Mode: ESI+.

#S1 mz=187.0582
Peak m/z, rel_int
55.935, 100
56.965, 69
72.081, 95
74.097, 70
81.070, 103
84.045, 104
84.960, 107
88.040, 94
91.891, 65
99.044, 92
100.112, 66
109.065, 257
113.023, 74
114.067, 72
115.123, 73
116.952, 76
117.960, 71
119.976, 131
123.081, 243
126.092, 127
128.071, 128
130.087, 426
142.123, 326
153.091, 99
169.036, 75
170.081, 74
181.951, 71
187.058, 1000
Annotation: Fragments with one fitting formula: 114.067 C4H8N3O+, 113.023 C5H5O3+, 109.065 C7H9O+, 84.045 C4H6NO+. Possible markers: 84.045 (glutamate or glutamine fragment). It comes off at 25 s.

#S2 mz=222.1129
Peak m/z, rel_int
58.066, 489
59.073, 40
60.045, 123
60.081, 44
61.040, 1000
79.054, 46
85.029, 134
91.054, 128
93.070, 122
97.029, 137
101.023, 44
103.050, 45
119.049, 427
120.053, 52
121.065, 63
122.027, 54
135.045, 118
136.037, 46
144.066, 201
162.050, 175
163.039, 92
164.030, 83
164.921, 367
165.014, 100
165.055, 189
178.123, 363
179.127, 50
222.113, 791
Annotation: Composition C12H16NO3+; not identified further. (p = 1.00). It comes off at 20 s.
Annotated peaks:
- 58.066 C3H8N+
- 60.045 C2H6NO+
- 60.081 C3H10N+
- 79.054 C6H7+
- 85.029 C4H5O2+
- 91.054 C7H7+
- 93.070 C7H9+
- 97.029 C5H5O2+
- 101.023 C4H5O3+
- 119.049 C8H7O+
- 121.065 C8H9O+
- 135.045 C8H7O2+ (loss of C4H9NO)
- 144.066 C6H10NO3+ (loss of C6H6)
- 163.039 C9H7O3+ (loss of C3H9N)
- 165.055 C9H9O3+ (loss of C3H7N)
- 178.123 C11H16NO+ (loss of CO2)
- 222.113 C12H16NO3+ precursor

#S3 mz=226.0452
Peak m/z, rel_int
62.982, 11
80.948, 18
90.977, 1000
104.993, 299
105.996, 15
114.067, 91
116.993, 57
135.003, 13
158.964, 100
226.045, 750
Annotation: Reads as inorganic or metal-containing ion. (p = 0.80). It comes off at 23 s.

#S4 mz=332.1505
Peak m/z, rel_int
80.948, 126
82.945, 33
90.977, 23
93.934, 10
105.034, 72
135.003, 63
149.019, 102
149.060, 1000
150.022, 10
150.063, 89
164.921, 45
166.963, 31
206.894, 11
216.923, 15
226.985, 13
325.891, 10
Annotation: Likely formula C18H18O5 ([M+NH4]+, ion C18H22NO5+). This scan alone may not settle the call. (p = 0.71). It comes off at 25 s.
Annotated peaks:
- 105.034 C7H5O+
- 149.060 C9H9O2+
Structure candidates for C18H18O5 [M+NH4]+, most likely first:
- Diethylene glycol dibenzoate, O=C(OCCOCCOC(=O)c1ccccc1)c1ccccc1: 0.32
- none of these: 0.68

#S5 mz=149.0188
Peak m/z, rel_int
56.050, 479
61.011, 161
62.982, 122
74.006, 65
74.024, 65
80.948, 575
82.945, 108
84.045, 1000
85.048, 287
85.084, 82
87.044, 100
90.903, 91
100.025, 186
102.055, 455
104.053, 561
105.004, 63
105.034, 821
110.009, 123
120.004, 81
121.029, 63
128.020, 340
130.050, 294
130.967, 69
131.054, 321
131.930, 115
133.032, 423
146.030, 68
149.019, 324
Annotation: Fragments with one fitting formula: 74.024 C2H4NO2+. It comes off at 27 s.

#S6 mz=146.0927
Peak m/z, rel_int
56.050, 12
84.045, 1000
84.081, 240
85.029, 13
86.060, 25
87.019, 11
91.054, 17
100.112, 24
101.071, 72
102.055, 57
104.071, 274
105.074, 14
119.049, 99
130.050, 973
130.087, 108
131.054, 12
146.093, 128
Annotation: Likely formula C5H11N3O2 ([M+H]+, ion C5H12N3O2+). It comes off at 21 s.

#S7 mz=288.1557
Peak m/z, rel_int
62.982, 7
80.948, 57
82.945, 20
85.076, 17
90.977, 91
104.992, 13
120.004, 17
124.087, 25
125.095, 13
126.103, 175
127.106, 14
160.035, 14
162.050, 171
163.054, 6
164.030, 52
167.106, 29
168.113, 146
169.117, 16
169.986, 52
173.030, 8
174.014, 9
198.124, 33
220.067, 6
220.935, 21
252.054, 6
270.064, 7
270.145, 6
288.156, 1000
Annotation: Losses from the precursor: C6H10O5 to 126.103. Fragments with one fitting formula: 168.113 C8H14N3O+, 126.103 C6H12N3+, 124.087 C6H10N3+, 85.076 C4H9N2+. It comes off at 17 s.

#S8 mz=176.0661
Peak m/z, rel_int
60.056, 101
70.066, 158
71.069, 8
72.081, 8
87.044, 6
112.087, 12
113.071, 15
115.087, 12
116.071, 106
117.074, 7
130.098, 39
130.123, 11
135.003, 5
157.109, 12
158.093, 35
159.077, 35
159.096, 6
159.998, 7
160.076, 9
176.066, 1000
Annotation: Best ion formula, uncertain: C5H10N3O4+. May be an in-source fragment. (p = 0.70). It comes off at 23 s.
Annotated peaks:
- 70.066 C4H8N+
- 72.081 C4H10N+
- 176.066 C5H10N3O4+ precursor

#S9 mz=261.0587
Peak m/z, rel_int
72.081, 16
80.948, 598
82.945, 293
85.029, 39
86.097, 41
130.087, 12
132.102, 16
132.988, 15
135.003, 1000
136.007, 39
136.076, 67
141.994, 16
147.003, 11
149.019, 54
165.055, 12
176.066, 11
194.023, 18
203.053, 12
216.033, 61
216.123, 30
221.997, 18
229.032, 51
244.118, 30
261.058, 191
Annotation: Best ion formula, uncertain: C8H14NaO8+. Much of the strong signal is not assigned to this ion. It comes off at 22 s.

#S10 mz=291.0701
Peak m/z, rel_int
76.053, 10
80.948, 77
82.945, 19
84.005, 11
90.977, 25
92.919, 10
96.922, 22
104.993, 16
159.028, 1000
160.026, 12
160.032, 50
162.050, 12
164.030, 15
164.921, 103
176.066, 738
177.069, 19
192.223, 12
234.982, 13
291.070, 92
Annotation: Likely Inosine, O=c1nc[nH]c2c1ncn2C1OC(CO)C(O)C1O (C10H12N4O5, [M+Na]+). Class: Purine nucleosides. (p = 0.83). It comes off at 24 s.
Annotated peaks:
- 159.028 C5H4N4NaO+
- 176.066 C5H10N3O4+
- 291.070 C10H12N4NaO5+ precursor
Structure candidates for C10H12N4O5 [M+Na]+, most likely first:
- Inosine, O=c1nc[nH]c2c1ncn2C1OC(CO)C(O)C1O: 0.83
- Allopurinol riboside, OCC1OC(n2ncc3c(O)ncnc32)C(O)C1O: 0.03
- none of these: 0.14

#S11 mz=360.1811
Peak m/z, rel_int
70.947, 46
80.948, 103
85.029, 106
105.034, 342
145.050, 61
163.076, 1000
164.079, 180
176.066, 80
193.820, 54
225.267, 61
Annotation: Tentatively Di(propylene glycol) dibenzoate, CC(COCC(C)OC(=O)c1ccccc1)OC(=O)c1ccccc1 (C20H22O5, [M+NH4]+). Class: Benzene and substituted derivatives. (p = 0.53). It comes off at 26 s.
Annotated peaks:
- 85.029 C4H5O2+
- 105.034 C7H5O+
- 145.050 C6H9O4+
- 163.076 C10H11O2+
Structure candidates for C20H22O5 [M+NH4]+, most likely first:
- Di(propylene glycol) dibenzoate, CC(COCC(C)OC(=O)c1ccccc1)OC(=O)c1ccccc1: 0.53
- 2-(2-benzoyloxypropoxy)propyl benzoate, CC(COC(=O)c1ccccc1)OCC(C)OC(=O)c1ccccc1: 0.14
- 2-(1-benzoyloxypropan-2-yloxy)propyl benzoate, CC(COC(=O)c1ccccc1)OC(C)COC(=O)c1ccccc1: 0.06
- 3-(3-benzoyloxypropoxy)propyl benzoate, O=C(OCCCOCCCOC(=O)c1ccccc1)c1ccccc1: 0.04
- none of these: 0.23

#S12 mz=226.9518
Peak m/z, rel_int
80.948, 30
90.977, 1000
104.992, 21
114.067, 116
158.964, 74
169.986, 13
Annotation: Likely salt cluster ion: C3H3O6Na4+. (p = 0.97). It comes off at 24 s.

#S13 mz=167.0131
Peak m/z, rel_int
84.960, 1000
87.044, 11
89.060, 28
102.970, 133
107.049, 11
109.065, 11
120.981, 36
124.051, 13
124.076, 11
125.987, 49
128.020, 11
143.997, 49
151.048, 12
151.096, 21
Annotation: Reads as inorganic or metal-containing ion. (p = 0.80). It comes off at 28 s.

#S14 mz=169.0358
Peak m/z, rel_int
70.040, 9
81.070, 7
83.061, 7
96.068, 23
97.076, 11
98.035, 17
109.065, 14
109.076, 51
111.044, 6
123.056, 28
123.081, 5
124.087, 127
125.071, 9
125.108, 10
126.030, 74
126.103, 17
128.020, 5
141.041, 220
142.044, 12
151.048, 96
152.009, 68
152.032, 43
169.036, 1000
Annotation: Likely Uric acid, O=c1[nH]c(=O)c2[nH]c(O)nc2[nH]1 (C5H4N4O3, [M+H]+). It comes off at 21 s.

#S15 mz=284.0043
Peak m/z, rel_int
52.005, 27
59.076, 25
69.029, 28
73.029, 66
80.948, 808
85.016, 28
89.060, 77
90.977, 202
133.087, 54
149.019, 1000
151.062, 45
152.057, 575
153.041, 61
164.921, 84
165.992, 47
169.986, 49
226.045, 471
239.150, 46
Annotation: Fragments with one fitting formula: 73.029 C3H5O2+. It comes off at 25 s.

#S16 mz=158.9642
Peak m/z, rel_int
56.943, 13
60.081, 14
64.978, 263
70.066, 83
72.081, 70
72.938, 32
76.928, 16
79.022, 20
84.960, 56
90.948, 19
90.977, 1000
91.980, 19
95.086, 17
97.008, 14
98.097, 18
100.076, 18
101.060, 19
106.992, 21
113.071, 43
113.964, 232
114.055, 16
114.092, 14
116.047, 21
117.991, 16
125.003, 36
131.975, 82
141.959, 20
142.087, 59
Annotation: Reads as inorganic or metal-containing ion. This scan alone may not settle the call. (p = 0.78). It comes off at 19 s.

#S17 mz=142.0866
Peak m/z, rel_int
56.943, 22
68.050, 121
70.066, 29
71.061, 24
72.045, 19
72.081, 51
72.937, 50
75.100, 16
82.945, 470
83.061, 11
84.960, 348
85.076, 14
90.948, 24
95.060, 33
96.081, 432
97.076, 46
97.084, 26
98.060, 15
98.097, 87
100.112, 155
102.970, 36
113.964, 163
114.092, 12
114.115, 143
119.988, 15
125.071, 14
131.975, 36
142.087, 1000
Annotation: Likely formula C7H11NO2 ([M+H]+, ion C7H12NO2+). It comes off at 18 s.

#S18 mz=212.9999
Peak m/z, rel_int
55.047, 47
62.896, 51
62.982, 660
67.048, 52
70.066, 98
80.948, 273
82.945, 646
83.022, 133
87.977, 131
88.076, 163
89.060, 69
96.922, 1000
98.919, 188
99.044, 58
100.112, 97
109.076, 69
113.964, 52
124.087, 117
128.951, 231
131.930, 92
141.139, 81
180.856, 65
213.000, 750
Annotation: Reads as inorganic or metal-containing ion. (p = 0.80). It comes off at 19 s.

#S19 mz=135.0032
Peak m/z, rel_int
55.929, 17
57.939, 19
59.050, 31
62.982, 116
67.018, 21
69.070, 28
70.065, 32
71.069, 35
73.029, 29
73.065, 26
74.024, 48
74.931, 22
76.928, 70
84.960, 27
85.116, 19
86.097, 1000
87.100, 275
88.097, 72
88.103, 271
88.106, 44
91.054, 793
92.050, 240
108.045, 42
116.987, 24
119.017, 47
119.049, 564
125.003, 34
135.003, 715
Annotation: No confident match or formula. It comes off at 24 s.

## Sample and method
Sample origin: Homo sapiens
Mass spectrometer: Q Exactive
Study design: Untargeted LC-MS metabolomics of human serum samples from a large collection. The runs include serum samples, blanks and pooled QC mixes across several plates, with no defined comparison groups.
Material: serum
Data set: U19 T1000 Serum Untargeted Metabolomics
